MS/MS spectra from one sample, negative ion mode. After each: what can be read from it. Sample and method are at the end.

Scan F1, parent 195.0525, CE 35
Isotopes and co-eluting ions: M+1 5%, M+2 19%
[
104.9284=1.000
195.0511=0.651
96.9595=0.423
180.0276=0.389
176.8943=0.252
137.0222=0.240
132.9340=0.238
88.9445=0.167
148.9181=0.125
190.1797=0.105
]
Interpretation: Tentative composition C7H7N4O3-. This scan alone may not settle the call. Much of the strong signal is not assigned to this ion. Elutes at 343 s.

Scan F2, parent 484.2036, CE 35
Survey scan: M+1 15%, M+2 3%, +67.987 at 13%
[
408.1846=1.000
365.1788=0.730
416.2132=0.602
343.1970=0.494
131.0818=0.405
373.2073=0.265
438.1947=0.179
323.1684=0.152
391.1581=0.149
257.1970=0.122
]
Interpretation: Likely formula C17H31N5O7 ([M-H+HCOONa]-, ion C18H31N5NaO9-). Another ion of the same compound would help confirm this. Elutes at 367 s.
Peak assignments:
- 131.0818 C5H11N2O2-
- 257.1970 C12H25N4O2-
- 343.1970 C15H27N4O5- (C3H4NNaO4 lost)
- 373.2073 C16H29N4O6- (C2H2NNaO3 lost)
- 391.1581 C16H24N4NaO6- (C2H7NO3 lost)
- 408.1846 C16H27N5NaO6- (C2H4O3 lost)
- 416.2132 C17H30N5O7- (CHNaO2 lost)
- 438.1947 C17H29N5NaO7- (CH2O2 lost)

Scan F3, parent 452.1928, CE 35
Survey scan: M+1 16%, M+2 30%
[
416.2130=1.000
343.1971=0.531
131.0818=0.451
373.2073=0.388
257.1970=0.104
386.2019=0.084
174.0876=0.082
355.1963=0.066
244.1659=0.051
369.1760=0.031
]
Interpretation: Tentative composition C17H31ClN5O7-. Elutes at 367 s.
Peak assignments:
- 131.0818 C5H11N2O2-
- 174.0876 C6H12N3O3-
- 244.1659 C11H22N3O3-
- 257.1970 C12H25N4O2- (C5H6ClNO5 lost)
- 343.1971 C15H27N4O5- (C2H4ClNO2 lost)
- 355.1963 C16H27N4O5- (CH4ClNO2 lost)
- 373.2073 C16H29N4O6- (CH2ClNO lost)
- 386.2019 C16H28N5O6- (CH3ClO lost)
- 416.2130 C17H30N5O7- (HCl lost)

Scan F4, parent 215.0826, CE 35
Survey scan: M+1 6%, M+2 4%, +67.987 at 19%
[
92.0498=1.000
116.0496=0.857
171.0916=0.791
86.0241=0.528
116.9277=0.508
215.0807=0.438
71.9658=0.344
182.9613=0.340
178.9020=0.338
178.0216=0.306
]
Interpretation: Tentatively 2,3,4,9-tetrahydro-1H-pyrido[3,4-b]indole-1-carboxylic acid, O=C(O)C1NCCc2c1[nH]c1ccccc21 (C12H12N2O2, [M-H]-). Elutes at 372 s.
Candidates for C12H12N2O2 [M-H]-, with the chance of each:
- 2,3,4,9-tetrahydro-1H-pyrido[3,4-b]indole-1-carboxylic acid, O=C(O)C1NCCc2c1[nH]c1ccccc21: 51%
- not listed: 49%
Peak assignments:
- 86.0241 C3H4NO2- (C9H7N lost)
- 92.0498 C6H6N- (C6H5NO2 lost)
- 116.0496 C8H6N- (C4H5NO2 lost)
- 171.0916 C11H11N2- (CO2 lost)
- 215.0807 precursor

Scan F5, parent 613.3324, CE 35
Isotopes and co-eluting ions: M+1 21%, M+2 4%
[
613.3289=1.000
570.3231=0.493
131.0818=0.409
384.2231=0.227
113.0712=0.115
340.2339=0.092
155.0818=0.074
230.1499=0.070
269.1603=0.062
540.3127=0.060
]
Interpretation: Mass differences fit HNCO to 570.3231. Candidate ion formulas, none certain: C25H49N4O13- (94% of fragment height). If C25H49N4O13-: peaks explained: 570.3231 C24H48N3O12-, 384.2231 C16H34NO9-, 269.1603 C12H21N4O3-, 230.1499 C10H20N3O3-, 155.0818 C7H11N2O2-, 131.0818 C5H11N2O2-, 113.0712 C5H9N2O-. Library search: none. Elutes at 376 s.

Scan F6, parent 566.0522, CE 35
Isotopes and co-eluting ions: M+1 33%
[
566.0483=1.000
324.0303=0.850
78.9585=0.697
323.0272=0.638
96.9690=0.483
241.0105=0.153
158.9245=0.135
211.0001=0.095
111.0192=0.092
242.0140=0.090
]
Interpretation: Likely Uridine diphosphate glucose, O=c1nc(O)ccn1C1OC(COP(=O)(O)OP(=O)(O)OC2OC(CO)C(O)C(O)C2O)C(O)C1O or a close isomer (C15H24N2O17P2, [M-H]-). Likely class: Pyrimidine nucleotides. What was isolated is the M+1 isotope of that ion. Elutes at 381 s.

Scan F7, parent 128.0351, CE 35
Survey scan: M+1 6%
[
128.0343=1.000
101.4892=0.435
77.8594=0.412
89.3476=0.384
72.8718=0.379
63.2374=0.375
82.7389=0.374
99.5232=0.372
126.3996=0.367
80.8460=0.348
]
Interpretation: Tentative composition C5H6NO3-. This scan alone may not settle the call. Much of the strong signal is not assigned to this ion. Elutes at 393 s.

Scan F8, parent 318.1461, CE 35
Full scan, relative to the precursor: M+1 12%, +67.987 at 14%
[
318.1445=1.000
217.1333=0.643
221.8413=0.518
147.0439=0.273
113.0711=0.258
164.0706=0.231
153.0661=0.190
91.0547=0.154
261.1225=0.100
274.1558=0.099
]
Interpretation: Tentative composition C16H20N3O4-. Elutes at 395 s.
Peak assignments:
- 91.0547 C7H7-
- 113.0711 C5H9N2O-
- 147.0439 C9H7O2- (C7H13N3O2 lost)
- 153.0661 C7H9N2O2- (C9H11NO2 lost)
- 164.0706 C9H10NO2- (C7H10N2O2 lost)
- 217.1333 C13H17N2O- (C3H3NO3 lost)
- 261.1225 C14H17N2O3- (C2H3NO lost)
- 318.1445 precursor

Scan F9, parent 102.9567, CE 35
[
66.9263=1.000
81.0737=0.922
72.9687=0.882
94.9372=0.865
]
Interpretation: Reads as inorganic or metal-containing ion. Elutes at 398 s.

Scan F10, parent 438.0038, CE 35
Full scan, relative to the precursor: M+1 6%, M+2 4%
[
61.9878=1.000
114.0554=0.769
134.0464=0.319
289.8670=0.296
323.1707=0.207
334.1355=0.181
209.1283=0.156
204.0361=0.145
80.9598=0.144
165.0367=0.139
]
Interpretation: No confident formula. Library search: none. Elutes at 407 s.

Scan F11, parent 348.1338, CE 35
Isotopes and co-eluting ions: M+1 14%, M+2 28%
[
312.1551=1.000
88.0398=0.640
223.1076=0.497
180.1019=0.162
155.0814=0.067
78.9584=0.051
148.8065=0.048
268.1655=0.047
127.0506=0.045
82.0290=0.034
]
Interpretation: Tentative composition C14H23ClN3O5-. Elutes at 409 s.
Peak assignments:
- 78.9584 CClO2-
- 88.0398 C3H6NO2-
- 127.0506 C5H7N2O2-
- 155.0814 C7H11N2O2- (C7H12ClNO3 lost)
- 180.1019 C10H14NO2- (C4H9ClN2O3 lost)
- 223.1076 C11H15N2O3- (C3H8ClNO2 lost)
- 268.1655 C13H22N3O3- (CHClO2 lost)
- 312.1551 C14H22N3O5- (HCl lost)

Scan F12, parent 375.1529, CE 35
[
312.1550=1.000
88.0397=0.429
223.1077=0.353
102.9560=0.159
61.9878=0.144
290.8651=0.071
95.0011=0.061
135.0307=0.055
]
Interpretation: Candidate ion formulas, none certain: C14H23N4O8- (82% of fragment height). If C14H23N4O8-: fragments: 223.1077 C11H15N2O3-, 135.0307 C5H3N4O-, 88.0397 C3H6NO2-. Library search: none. Elutes at 411 s.

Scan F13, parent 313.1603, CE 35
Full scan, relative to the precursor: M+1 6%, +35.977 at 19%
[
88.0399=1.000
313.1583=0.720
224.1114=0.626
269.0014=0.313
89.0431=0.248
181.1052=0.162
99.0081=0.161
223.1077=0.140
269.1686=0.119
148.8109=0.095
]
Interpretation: Ion formula C14H22N3O5-; adduct and structure open. What was isolated is the M+1 isotope of that ion. Elutes at 411 s.

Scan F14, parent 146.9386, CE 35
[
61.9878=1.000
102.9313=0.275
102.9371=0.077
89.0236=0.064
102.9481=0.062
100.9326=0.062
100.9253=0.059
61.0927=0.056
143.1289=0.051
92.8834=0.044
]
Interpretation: No confident formula. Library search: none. The spectrum may be mixed. Elutes at 414 s.

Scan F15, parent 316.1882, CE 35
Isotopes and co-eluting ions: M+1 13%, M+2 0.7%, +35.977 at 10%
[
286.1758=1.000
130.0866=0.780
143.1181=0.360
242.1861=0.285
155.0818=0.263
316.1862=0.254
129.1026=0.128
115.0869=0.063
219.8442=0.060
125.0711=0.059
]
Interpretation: Tentatively Ile-Ser-Val, CCC(C)C(N)C(=O)NC(CO)C(=O)NC(C(=O)O)C(C)C or a related isomer (C14H27N3O5, [M-H]-). Likely class: Polypeptides. Elutes at 424 s.
Peak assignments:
- 115.0869 C5H11N2O-
- 125.0711 C6H9N2O- (C8H17NO4 lost)
- 129.1026 C6H13N2O- (C8H13NO4 lost)
- 130.0866 C6H12NO2- (C8H14N2O3 lost)
- 143.1181 C7H15N2O- (C7H11NO4 lost)
- 155.0818 C7H11N2O2- (C7H15NO3 lost)
- 242.1861 C12H24N3O2- (C2H2O3 lost)
- 286.1758 C13H24N3O4- (CH2O lost)
- 316.1862 precursor

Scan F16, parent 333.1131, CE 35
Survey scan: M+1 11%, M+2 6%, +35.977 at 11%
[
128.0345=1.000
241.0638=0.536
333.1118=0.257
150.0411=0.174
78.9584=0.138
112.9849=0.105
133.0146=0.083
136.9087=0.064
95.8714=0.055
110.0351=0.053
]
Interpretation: No confident formula. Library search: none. Elutes at 424 s.

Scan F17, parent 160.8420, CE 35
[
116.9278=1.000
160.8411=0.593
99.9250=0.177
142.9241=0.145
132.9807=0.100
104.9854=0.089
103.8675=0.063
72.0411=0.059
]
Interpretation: Reads as inorganic or metal-containing ion. The spectrum may be mixed. Elutes at 424 s.

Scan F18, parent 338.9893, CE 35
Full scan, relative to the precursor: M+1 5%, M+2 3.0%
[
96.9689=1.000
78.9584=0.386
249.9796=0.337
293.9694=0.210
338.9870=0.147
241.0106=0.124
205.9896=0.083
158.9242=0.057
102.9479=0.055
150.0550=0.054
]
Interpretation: Tentatively Fosfructose, O=P(O)(O)OCC1OC(O)(COP(=O)(O)O)C(O)C1O or a related isomer (C6H14O12P2, [M-H]-). This scan alone may not settle the call. Elutes at 428 s.
Candidates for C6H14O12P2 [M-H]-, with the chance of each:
- Fructose 2,6-bisphosphate, O=P(O)(O)OCC1OC(CO)(OP(=O)(O)O)C(O)C1O: 30%
- Fosfructose, O=P(O)(O)OCC1OC(O)(COP(=O)(O)O)C(O)C1O: 13%
- 1,6-di-O-phosphono-fructose, O=C(COP(=O)(O)O)C(O)C(O)C(O)COP(=O)(O)O: 7%
- Glucose-1,6-diphosphate, O=P(O)(O)OCC1OC(OP(=O)(O)O)C(O)C(O)C1O: 4%
- not listed: 46%
Peak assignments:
- 78.9584 O3P-
- 96.9689 H2O4P-
- 241.0106 C6H10O8P- (H3PO4 lost)
- 338.9870 precursor

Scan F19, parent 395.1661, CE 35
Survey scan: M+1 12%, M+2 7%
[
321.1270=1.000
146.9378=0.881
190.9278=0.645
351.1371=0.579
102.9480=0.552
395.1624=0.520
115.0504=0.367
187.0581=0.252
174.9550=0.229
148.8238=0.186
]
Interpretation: Ion formula C18H24N3O7-; adduct and structure open. What was isolated is the M+1 isotope of that ion. Elutes at 439 s.

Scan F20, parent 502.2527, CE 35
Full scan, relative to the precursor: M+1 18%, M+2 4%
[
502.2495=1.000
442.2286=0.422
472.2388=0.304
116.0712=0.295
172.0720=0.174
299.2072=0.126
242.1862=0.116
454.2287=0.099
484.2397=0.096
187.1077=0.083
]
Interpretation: Mass differences fit H2O to 484.2397, CH2O to 472.2388, C2H4O2 to 442.2286. No confident formula. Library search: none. Elutes at 449 s.

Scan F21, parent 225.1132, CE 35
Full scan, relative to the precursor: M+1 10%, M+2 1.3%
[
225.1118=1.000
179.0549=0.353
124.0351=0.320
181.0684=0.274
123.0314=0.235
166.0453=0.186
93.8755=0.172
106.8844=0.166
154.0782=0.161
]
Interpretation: Tentative composition C12H17O4-. Much of the strong signal is not assigned to this ion. Elutes at 451 s.

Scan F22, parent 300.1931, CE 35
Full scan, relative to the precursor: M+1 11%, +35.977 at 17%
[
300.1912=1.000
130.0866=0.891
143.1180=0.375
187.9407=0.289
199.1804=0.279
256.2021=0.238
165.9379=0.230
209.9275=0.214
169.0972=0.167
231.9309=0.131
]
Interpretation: Likely formula C14H27N3O4 ([M-H]-, ion C14H26N3O4-). This scan alone may not settle the call. Elutes at 461 s.
Candidates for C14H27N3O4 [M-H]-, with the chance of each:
- Gly-Leu-Leu, CC(C)CC(NC(=O)C(CC(C)C)NC(=O)CN)C(=O)O: 12%
- CC(C)CC(N)C(=O)NCC(=O)NC(CC(C)C)C(=O)O: 7%
- Gly-Ile-Ile, CCC(C)C(NC(=O)C(NC(=O)CN)C(C)CC)C(=O)O: 6%
- Gly-Leu-Ile, CCC(C)C(NC(=O)C(CC(C)C)NC(=O)CN)C(=O)O: 6%
- Gly-Ile-Leu, CCC(C)C(NC(=O)CN)C(=O)NC(CC(C)C)C(=O)O: 6%
- not listed: 63%
Peak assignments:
- 130.0866 C6H12NO2- (C8H14N2O2 lost)
- 143.1180 C7H15N2O- (C7H11NO3 lost)
- 169.0972 C8H13N2O2- (C6H13NO2 lost)
- 199.1804 C11H23N2O- (C3H3NO3 lost)
- 256.2021 C13H26N3O2- (CO2 lost)
- 300.1912 precursor

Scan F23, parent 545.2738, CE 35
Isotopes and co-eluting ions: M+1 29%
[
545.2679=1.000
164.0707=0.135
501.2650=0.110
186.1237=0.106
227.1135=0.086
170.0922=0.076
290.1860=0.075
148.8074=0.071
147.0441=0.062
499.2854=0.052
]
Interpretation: No confident formula. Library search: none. Elutes at 465 s.

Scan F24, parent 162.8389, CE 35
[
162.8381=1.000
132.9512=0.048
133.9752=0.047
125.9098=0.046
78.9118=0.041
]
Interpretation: Reads as inorganic or metal-containing ion. Elutes at 466 s.

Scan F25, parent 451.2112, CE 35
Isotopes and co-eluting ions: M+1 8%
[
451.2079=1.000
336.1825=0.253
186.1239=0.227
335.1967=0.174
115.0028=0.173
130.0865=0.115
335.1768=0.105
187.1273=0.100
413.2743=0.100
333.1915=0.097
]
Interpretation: Tentative composition C21H29N4O7-. What was isolated is the M+2 isotope of that ion. Elutes at 479 s.

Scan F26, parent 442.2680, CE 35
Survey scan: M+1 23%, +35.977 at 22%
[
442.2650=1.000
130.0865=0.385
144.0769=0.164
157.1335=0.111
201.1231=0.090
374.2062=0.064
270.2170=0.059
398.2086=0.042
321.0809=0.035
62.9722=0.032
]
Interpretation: Tentative composition C20H36N5O6-. Elutes at 481 s.
Peak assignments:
- 130.0865 C6H12NO2-
- 144.0769 C5H10N3O2-
- 157.1335 C8H17N2O-
- 201.1231 C9H17N2O3-
- 270.2170 C14H28N3O2- (C6H8N2O4 lost)
- 442.2650 precursor

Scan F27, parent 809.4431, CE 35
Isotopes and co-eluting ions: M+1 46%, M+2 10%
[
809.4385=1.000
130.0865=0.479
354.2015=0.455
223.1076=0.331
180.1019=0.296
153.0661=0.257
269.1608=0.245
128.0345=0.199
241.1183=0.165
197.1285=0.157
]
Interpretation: No confident formula. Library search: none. Elutes at 490 s.

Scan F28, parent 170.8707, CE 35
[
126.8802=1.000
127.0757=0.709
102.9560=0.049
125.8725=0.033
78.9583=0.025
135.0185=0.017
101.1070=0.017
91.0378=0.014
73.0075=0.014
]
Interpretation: Reads as inorganic or metal-containing ion. The spectrum may be mixed. Elutes at 491 s.

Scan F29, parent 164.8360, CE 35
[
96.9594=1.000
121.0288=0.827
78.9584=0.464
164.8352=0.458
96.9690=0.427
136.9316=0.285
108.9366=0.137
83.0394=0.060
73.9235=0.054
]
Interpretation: Reads as inorganic or metal-containing ion. The spectrum may be mixed. Elutes at 498 s.

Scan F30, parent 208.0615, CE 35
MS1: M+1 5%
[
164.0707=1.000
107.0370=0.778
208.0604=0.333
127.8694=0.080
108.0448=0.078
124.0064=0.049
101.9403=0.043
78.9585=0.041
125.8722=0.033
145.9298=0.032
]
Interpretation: Tentatively 2-hydroxy-5-(propanoylamino)benzoic acid, CCC(=O)Nc1ccc(O)c(C(=O)O)c1 (C10H11NO4, [M-H]-). Likely class: Benzene and substituted derivatives. Elutes at 499 s.
Candidates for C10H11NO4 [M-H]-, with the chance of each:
- 2-hydroxy-5-(propanoylamino)benzoic acid, CCC(=O)Nc1ccc(O)c(C(=O)O)c1: 66%
- not listed: 34%
Peak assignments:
- 107.0370 C6H5NO-•
- 108.0448 C6H6NO- (C4H4O3 lost)
- 164.0707 C9H10NO2- (CO2 lost)
- 208.0604 precursor

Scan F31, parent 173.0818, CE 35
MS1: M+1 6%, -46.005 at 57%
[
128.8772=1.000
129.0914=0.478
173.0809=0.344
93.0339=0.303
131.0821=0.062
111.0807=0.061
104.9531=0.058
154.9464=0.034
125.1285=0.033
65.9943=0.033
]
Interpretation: Tentative composition C8H13O4-. Elutes at 499 s.

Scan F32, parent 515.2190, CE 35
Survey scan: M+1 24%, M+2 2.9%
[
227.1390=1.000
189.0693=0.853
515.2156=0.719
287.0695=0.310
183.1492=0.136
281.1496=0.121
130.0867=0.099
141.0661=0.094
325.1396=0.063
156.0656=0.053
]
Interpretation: Candidate ion formulas, none certain: C30H31N2O6- (95% of fragment height); C22H35N4O8S- (95% of fragment height). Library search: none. Elutes at 512 s.

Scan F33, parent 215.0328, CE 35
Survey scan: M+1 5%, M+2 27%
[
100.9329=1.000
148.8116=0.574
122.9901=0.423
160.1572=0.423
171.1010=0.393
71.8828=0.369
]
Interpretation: Tentative composition C5H12O7P-. Much of the strong signal is not assigned to this ion. Elutes at 524 s.

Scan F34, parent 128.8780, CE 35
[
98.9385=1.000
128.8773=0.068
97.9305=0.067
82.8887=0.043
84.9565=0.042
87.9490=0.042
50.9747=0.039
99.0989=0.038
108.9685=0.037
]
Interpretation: Reads as inorganic or metal-containing ion. The spectrum may be mixed. Elutes at 527 s.

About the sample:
Source: Homo sapiens
Acquired on: Thermo Fusion Tribrid Orbitrap
Preparation in this study: Biopsies (~5 mg) homogenised in 80% methanol, centrifuged, dried, reconstituted in 15% acetonitrile; reversed-phase UPLC CSH C18 on Orbitrap Fusion Tribrid, untargeted LC-MS.
Material: colon biopsy
Clinical group: ulcerative colitis
Treatment: before FMT-AID
This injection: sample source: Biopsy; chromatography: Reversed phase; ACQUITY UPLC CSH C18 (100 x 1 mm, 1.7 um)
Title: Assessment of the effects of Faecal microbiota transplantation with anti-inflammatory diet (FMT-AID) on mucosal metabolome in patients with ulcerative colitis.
